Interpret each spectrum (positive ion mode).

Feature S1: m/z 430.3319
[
peak 69.0702 / 7 C5H9+
peak 81.0699 / 5 C6H9+
peak 83.0864 / 4 C6H11+
peak 95.0855 / 5 C7H11+
peak 119.0856 / 10 C9H11+
peak 120.0809 / 100 C8H10N+
peak 121.0843 / 9
peak 149.0982 / 7
peak 165.0910 / 16 C10H13O2+
peak 166.0886 / 74
peak 167.0923 / 6
]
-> Tentatively the lipid FA 18:1 amide of phenylalanine (C27H43NO3, [M+H]+). Confidence 0.52. RT 5.8 min.

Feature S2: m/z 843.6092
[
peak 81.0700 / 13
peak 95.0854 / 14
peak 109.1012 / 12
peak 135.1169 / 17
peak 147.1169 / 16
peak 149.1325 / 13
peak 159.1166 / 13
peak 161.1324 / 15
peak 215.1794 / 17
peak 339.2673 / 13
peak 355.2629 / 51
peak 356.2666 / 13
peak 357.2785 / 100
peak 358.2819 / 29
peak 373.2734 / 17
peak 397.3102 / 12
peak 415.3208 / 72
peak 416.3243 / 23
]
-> By mass alone: 161.1324 C12H17+, 159.1166 C12H15+, 149.1325 C11H17+, 147.1169 C11H15+, 135.1169 C10H15+, 109.1012 C8H13+, 95.0854 C7H11+, 81.0700 C6H9+. No confident formula. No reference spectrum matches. RT 5.0 min.

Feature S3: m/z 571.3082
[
peak 70.0654 / 64 C4H8N+
peak 72.0810 / 20 C4H10N+
peak 86.0965 / 16 C5H12N+
peak 116.0708 / 6 C5H10NO2+
peak 133.0610 / 9 C4H9N2O3+
peak 187.1079 / 7 C8H15N2O3+
peak 197.1288 / 7 C10H17N2O2+
peak 213.0872 / 11
peak 215.1391 / 26 C10H19N2O3+
peak 230.1135 / 100 C9H16N3O4+
peak 231.1168 / 12
peak 243.1338 / 11
peak 329.1815 / 4
]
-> Tentative composition C25H43N6O9+. This ion alone may not settle the call. Confidence 0.54. RT 1.8 min.

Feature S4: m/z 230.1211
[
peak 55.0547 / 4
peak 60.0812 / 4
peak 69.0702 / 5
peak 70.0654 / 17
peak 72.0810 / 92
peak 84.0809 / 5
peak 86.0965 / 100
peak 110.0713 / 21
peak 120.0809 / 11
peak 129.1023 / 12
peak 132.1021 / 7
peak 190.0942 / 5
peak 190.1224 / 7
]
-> Formula candidates: C11H20NO2S+ (score 0.78, explains 63%). Under C11H20NO2S+: fragments: 132.1021 C6H14NO2+, 120.0809 C8H10N+, 86.0965 C5H12N+, 84.0809 C5H10N+, 72.0810 C4H10N+, 70.0654 C4H8N+, 69.0702 C5H9+, 60.0812 C3H10N+, 55.0547 C4H7+. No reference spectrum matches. RT 2.2 min.

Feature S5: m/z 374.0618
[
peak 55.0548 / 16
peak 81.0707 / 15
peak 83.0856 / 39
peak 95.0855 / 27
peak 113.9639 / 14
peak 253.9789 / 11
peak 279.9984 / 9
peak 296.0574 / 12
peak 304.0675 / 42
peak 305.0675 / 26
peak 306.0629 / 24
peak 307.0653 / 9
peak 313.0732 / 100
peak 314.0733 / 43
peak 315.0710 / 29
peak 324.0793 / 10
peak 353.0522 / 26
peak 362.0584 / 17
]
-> By mass alone: 95.0855 C7H11+, 83.0856 C6H11+, 81.0707 C6H9+, 55.0548 C4H7+. No confident formula. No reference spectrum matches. RT 7.8 min.

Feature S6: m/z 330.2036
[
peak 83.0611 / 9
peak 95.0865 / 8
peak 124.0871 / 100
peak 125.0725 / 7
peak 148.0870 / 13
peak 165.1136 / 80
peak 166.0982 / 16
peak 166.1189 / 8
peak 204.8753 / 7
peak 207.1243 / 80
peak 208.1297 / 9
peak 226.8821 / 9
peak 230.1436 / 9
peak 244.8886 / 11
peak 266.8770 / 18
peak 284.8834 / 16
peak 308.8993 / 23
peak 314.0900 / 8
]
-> By mass alone: 95.0865 C7H11+, 83.0611 C4H7N2+. Formula candidates: C16H24N7O+ (score 0.46, explains 57%). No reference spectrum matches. RT 7.8 min.

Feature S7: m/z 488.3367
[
peak 70.0654 / 18 C4H8N+
peak 72.0809 / 10 C4H10N+
peak 81.0699 / 13 C6H9+
peak 86.0964 / 46 C5H12N+
peak 95.0864 / 13 C7H11+
peak 107.0857 / 16 C8H11+
peak 109.1012 / 17 C8H13+
peak 120.0809 / 11 C8H10N+
peak 121.1013 / 13 C9H13+
peak 128.0707 / 12 C6H10NO2+
peak 133.1013 / 13 C10H13+
peak 145.1015 / 14 C11H13+
peak 147.1170 / 10 C11H15+
peak 157.1014 / 10 C12H13+
peak 159.1188 / 11
peak 161.1343 / 10
peak 180.1022 / 11 C10H14NO2+
peak 488.3378 / 100 C29H46NO5+ (precursor)
]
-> Tentative composition C29H46NO5+. A better scan would help confirm this. Confidence 0.79. RT 3.5 min.

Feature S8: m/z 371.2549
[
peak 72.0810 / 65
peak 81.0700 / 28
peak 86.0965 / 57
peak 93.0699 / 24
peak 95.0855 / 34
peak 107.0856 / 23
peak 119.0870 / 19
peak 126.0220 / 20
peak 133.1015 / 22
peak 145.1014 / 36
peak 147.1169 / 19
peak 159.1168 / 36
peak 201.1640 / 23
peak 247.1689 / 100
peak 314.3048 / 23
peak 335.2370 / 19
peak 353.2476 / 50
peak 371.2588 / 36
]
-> By mass alone: 159.1168 C12H15+, 147.1169 C11H15+, 145.1014 C11H13+, 133.1015 C10H13+, 107.0856 C8H11+, 95.0855 C7H11+, 93.0699 C7H9+, 86.0965 C5H12N+, 81.0700 C6H9+, 72.0810 C4H10N+. Often a marker: 86.0965 (leucine or isoleucine immonium); isomers are possible. Formula candidates: C19H35N2O5+ (score 0.35, explains 77%). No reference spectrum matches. RT 3.1 min.

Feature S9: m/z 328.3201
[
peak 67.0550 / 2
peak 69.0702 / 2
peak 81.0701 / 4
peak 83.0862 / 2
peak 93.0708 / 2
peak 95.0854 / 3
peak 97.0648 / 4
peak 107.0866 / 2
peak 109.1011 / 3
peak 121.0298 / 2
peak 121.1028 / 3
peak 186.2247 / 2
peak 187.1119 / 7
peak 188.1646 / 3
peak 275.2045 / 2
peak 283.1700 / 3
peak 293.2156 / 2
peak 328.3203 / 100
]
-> By mass alone: 109.1011 C8H13+, 107.0866 C8H11+, 95.0854 C7H11+, 93.0708 C7H9+, 83.0862 C6H11+, 81.0701 C6H9+, 69.0702 C5H9+, 67.0550 C5H7+. No confident formula. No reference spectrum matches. RT 4.5 min.

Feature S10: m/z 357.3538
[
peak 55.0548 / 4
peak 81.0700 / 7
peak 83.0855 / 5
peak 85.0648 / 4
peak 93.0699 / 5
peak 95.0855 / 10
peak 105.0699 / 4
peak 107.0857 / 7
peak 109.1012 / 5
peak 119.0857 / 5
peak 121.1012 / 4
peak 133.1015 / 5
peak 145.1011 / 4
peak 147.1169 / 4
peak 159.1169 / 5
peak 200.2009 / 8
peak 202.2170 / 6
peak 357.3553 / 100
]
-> By mass alone: 159.1169 C12H15+, 147.1169 C11H15+, 145.1011 C11H13+, 133.1015 C10H13+, 121.1012 C9H13+, 119.0857 C9H11+, 109.1012 C8H13+, 107.0857 C8H11+, 105.0699 C8H9+, 95.0855 C7H11+, 93.0699 C7H9+, 83.0855 C6H11+, 81.0700 C6H9+, 55.0548 C4H7+. No confident formula. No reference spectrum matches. RT 3.8 min.

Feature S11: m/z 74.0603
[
peak 56.0500 / 49 C3H6N+
peak 56.9652 / 12
peak 57.0340 / 21 C3H5O+
peak 59.5215 / 9
peak 60.5208 / 2
peak 64.9556 / 2
peak 71.0301 / 6
peak 74.0603 / 100 C3H8NO+ (precursor)
]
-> Ion C3H8NO+, likely [M+H]+ of C3H7NO; structure open. Confidence 0.97. RT 9.0 min.
Candidates for C3H7NO [M+H]+, with the chance of each: Aminoacetone, CC(=O)CN, p=0.25; Propanamide, CCC(N)=O, p=0.04; 3-Aminopropanal, NCCC=O, p=0.03; other, p=0.68

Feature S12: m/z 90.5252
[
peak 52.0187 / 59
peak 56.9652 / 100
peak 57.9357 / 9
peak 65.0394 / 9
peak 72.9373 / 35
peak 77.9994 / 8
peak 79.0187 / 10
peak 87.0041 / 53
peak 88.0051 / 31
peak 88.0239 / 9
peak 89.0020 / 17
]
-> No confident formula. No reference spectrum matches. RT 5.1 min.

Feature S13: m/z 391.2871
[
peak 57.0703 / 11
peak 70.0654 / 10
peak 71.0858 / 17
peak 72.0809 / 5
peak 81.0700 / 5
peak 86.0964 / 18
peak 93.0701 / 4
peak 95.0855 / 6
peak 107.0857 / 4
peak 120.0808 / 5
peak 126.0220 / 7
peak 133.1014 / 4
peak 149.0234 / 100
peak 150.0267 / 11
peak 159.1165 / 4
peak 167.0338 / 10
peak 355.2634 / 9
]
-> By mass alone: 120.0808 C8H10N+, 95.0855 C7H11+, 86.0964 C5H12N+, 71.0858 C5H11+, 70.0654 C4H8N+, 57.0703 C4H9+. Often a marker: 86.0964 (leucine or isoleucine immonium); isomers are possible. No confident formula. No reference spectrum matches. RT 3.3 min.

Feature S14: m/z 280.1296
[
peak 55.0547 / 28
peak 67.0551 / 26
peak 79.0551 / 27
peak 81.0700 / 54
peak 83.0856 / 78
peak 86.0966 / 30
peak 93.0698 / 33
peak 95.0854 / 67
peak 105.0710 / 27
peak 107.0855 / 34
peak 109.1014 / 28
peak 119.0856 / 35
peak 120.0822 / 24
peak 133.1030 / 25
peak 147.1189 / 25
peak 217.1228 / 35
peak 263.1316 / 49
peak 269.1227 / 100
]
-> By mass alone: 119.0856 C9H11+, 109.1014 C8H13+, 107.0855 C8H11+, 105.0710 C8H9+, 95.0854 C7H11+, 93.0698 C7H9+, 86.0966 C5H12N+, 83.0856 C6H11+, 81.0700 C6H9+, 79.0551 C6H7+, 67.0551 C5H7+, 55.0547 C4H7+. Often a marker: 86.0966 (leucine or isoleucine immonium); isomers are possible. No confident formula. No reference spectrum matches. RT 3.0 min.

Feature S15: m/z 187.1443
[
peak 69.0702 / 15 C5H9+
peak 72.0810 / 18 C4H10N+
peak 84.0444 / 12 C4H6NO+
peak 84.0808 / 75 C5H10N+
peak 86.0964 / 100 C5H12N+
peak 88.0215 / 29
peak 101.0719 / 22 C4H9N2O+
peak 110.0603 / 15 C6H8NO+
peak 110.0964 / 35 C7H12N+
peak 123.9456 / 14
peak 129.1023 / 20 C6H13N2O+
peak 138.0915 / 76 C8H12NO+
peak 140.1074 / 18 C8H14NO+
peak 142.1226 / 19 C8H16NO+
peak 156.1017 / 29 C8H14NO2+
peak 163.9404 / 16
peak 170.1176 / 57 C9H16NO2+
peak 180.1020 / 13
]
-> Ion C9H19N2O2+, likely [M+H]+ of C9H18N2O2; structure open. Confidence 0.77. RT 2.2 min.
Candidates for C9H18N2O2 [M+H]+, with the chance of each: CC(=O)CC(=O)NCCCCCN (in silico), p=0.10; other, p=0.90

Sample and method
Sample origin: Mus musculus
Mass spectrometer: Q-Exactive
Preparation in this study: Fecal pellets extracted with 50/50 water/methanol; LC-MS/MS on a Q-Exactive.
Extract: 50/50 water/methanol
Setting: In chamber
Dose: 6 weeks
Latitude and longitude as deposited: 32.84 N, 117.26 W
Genotype: LDLR knockout
Material: feces
Medium: high-fat diet
Time: collection 5
Cage: 6
Treatment: intermittent hypoxia (IHH)
Project: Mouse Fecal Metabolites
Keywords: Mouse, Fecal, Feces
Repository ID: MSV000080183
